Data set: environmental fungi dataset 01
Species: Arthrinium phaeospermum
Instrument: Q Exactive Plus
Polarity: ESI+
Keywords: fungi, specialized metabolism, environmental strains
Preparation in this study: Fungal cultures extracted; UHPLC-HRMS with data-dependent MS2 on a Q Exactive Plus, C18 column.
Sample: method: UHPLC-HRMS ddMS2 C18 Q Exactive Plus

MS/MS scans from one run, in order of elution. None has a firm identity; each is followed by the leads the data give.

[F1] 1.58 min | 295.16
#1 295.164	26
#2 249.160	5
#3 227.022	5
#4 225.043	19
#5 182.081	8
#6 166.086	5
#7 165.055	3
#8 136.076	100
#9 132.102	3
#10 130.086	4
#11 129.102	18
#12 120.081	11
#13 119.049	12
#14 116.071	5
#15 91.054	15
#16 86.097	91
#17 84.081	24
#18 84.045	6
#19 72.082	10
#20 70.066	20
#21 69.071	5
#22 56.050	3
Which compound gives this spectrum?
Small ions: 136.076 C8H10NO+, 129.102 C6H13N2O+, 120.081 C8H10N+, 116.071 C5H10NO2+, 86.097 C5H12N+, 84.045 C4H6NO+. Commonly read as 136.076 (tyrosine immonium), 86.097 (leucine or isoleucine immonium), though other structures fit.

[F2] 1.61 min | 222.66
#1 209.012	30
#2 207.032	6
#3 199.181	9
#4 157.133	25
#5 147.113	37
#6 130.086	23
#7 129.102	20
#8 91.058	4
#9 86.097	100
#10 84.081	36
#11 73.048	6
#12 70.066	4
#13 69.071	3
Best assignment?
Unassigned.

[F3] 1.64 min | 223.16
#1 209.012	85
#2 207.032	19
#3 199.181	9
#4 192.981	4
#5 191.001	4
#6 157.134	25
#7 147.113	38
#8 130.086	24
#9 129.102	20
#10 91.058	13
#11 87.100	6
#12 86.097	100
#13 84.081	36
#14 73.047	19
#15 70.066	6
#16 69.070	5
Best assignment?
Small ions: 86.097 C5H12N+. Commonly read as 86.097 (leucine or isoleucine immonium), though other structures fit.

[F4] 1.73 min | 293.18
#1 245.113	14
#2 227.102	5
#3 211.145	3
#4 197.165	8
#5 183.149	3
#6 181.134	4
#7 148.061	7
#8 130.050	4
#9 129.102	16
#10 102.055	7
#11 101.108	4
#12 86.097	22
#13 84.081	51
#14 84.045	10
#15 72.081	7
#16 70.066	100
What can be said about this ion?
Small ions: 86.097 C5H12N+, 84.081 C5H10N+, 84.045 C4H6NO+. Commonly read as 86.097 (leucine or isoleucine immonium), 84.081 (lysine or pipecolate immonium), though other structures fit.

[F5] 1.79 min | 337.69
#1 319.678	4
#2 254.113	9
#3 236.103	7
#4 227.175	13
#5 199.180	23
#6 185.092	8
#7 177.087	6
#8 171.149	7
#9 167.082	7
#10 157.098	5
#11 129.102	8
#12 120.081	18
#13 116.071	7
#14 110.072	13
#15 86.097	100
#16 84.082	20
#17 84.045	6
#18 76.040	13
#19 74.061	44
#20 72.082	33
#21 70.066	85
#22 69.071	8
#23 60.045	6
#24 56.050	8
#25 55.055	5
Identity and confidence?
Small ions: 129.102 C6H13N2O+, 120.081 C8H10N+, 116.071 C5H10NO2+, 110.072 C5H8N3+, 86.097 C5H12N+, 84.045 C4H6NO+. Commonly read as 120.081 (phenylalanine immonium), 86.097 (leucine or isoleucine immonium), though other structures fit.

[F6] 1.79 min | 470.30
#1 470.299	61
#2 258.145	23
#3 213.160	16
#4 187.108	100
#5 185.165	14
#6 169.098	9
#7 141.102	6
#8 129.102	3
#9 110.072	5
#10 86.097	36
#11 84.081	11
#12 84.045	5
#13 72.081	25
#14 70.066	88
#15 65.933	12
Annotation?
Small ions: 169.098 C8H13N2O2+, 141.102 C7H13N2O+, 110.072 C5H8N3+, 86.097 C5H12N+, 84.081 C5H10N+, 84.045 C4H6NO+. Commonly read as 86.097 (leucine or isoleucine immonium), though other structures fit.

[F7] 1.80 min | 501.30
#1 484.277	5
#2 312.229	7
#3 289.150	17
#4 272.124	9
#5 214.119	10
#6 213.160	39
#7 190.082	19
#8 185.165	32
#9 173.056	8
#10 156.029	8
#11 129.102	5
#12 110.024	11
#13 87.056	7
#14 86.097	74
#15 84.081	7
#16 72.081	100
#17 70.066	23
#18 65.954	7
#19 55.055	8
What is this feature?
Small ions: 173.056 C6H9N2O4+, 156.029 C6H6NO4+, 110.024 C5H4NO2+, 87.056 C3H7N2O+, 86.097 C5H12N+, 84.081 C5H10N+. Commonly read as 86.097 (leucine or isoleucine immonium), though other structures fit.

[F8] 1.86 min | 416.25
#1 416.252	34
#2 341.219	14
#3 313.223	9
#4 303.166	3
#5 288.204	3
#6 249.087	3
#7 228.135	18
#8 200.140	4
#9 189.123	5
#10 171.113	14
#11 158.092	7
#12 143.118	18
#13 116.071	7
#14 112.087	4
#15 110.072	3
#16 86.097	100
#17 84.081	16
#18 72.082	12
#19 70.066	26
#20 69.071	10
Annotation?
Small ions: 171.113 C8H15N2O2+, 158.092 C6H12N3O2+, 143.118 C7H15N2O+, 116.071 C5H10NO2+.

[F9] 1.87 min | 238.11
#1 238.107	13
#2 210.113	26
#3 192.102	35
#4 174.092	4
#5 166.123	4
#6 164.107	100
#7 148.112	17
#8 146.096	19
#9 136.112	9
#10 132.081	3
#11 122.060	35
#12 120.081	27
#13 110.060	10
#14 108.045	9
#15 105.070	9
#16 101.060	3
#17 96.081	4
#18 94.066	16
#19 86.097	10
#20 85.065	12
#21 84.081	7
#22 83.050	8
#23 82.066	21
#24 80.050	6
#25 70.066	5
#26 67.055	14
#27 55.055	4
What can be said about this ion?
Small ions: 148.112 C10H14N+, 146.096 C10H12N+, 136.112 C9H14N+, 120.081 C8H10N+, 105.070 C8H9+, 94.066 C6H8N+, 86.097 C5H12N+, 82.066 C5H8N+. Commonly read as 120.081 (phenylalanine immonium), though other structures fit.

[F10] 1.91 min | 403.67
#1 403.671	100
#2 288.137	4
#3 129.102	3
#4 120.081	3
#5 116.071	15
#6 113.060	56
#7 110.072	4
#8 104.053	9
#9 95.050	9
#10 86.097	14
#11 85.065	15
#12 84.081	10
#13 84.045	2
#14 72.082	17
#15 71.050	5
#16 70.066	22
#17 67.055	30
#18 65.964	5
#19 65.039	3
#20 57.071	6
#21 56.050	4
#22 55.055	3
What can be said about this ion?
Small ions: 129.102 C6H13N2O+, 120.081 C8H10N+, 116.071 C5H10NO2+, 113.060 C6H9O2+, 110.072 C5H8N3+, 95.050 C6H7O+, 86.097 C5H12N+. Commonly read as 86.097 (leucine or isoleucine immonium), though other structures fit.

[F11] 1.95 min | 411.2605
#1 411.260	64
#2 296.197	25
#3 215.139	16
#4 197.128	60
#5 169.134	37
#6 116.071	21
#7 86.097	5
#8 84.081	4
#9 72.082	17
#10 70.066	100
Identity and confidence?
Small ions: 169.134 C9H17N2O+, 116.071 C5H10NO2+.

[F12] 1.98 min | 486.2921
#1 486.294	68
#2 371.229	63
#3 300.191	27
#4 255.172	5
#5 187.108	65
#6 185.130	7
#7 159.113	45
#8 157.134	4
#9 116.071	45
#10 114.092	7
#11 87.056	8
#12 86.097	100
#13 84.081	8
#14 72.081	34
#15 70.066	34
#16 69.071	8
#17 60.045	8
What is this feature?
Small ions: 159.113 C7H15N2O2+, 116.071 C5H10NO2+, 114.092 C6H12NO+, 87.056 C3H7N2O+, 86.097 C5H12N+. Commonly read as 86.097 (leucine or isoleucine immonium), though other structures fit.

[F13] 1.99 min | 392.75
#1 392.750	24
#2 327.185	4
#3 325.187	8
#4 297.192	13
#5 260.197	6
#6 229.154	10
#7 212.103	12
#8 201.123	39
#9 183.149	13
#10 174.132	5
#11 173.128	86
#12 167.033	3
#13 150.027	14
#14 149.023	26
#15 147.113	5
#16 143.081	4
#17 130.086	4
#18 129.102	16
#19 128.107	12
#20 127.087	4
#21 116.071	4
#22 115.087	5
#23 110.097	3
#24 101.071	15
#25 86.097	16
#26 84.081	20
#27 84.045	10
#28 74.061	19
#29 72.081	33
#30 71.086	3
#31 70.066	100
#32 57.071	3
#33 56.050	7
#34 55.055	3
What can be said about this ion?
Small ions: 173.128 C8H17N2O2+, 149.023 C8H5O3+, 129.102 C6H13N2O+, 128.107 C7H14NO+, 101.071 C4H9N2O+, 86.097 C5H12N+, 84.081 C5H10N+, 84.045 C4H6NO+. Commonly read as 149.023 (phthalate), 86.097 (leucine or isoleucine immonium), 84.081 (lysine or pipecolate immonium), though other structures fit.

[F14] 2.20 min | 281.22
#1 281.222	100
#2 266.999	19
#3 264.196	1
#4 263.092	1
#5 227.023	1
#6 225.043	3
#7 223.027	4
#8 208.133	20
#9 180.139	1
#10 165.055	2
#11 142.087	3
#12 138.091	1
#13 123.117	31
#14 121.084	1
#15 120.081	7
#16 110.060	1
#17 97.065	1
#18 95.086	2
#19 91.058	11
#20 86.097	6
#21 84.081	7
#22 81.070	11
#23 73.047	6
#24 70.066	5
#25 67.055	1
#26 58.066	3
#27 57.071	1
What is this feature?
Small ions: 86.097 C5H12N+, 84.081 C5H10N+, 81.070 C6H9+. Commonly read as 86.097 (leucine or isoleucine immonium), 84.081 (lysine or pipecolate immonium), though other structures fit.

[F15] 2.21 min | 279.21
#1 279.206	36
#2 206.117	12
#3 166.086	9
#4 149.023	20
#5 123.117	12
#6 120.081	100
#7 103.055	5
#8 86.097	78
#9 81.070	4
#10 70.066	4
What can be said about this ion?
Small ions: 123.117 C9H15+, 86.097 C5H12N+. Commonly read as 86.097 (leucine or isoleucine immonium), though other structures fit.

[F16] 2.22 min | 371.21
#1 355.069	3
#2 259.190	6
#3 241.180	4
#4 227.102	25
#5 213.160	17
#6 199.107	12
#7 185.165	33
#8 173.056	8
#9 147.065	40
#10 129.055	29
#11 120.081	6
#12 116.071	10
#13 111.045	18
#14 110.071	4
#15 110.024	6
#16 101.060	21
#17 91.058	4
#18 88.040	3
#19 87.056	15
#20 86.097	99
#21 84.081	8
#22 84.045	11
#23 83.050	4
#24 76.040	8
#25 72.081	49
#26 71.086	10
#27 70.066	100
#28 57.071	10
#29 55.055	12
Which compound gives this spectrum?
Small ions: 147.065 C6H11O4+, 129.055 C6H9O3+, 120.081 C8H10N+, 116.071 C5H10NO2+, 111.045 C6H7O2+, 110.024 C5H4NO2+, 101.060 C5H9O2+, 87.056 C3H7N2O+, 86.097 C5H12N+, 84.081 C5H10N+, 84.045 C4H6NO+. Commonly read as 86.097 (leucine or isoleucine immonium), though other structures fit.
